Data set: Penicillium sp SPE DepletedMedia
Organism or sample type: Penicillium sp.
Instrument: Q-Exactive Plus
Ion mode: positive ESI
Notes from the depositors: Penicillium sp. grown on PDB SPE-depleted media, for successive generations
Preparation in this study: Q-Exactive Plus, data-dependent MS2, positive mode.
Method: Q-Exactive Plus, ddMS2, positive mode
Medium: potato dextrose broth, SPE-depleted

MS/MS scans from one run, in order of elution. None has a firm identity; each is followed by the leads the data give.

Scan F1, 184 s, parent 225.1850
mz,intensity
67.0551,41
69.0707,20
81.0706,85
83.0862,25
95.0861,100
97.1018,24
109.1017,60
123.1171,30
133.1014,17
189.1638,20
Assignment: Low-mass fragments fit 123.1171 C9H15+, 109.1017 C8H13+, 97.1018 C7H13+, 95.0861 C7H11+, 83.0862 C6H11+, 81.0706 C6H9+.

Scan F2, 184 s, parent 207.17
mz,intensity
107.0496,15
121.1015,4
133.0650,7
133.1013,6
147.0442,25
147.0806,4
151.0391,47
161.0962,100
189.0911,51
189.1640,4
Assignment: Not annotated.

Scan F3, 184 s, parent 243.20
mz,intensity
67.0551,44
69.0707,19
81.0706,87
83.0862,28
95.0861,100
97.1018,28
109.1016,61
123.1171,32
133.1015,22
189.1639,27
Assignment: No confident match or formula.
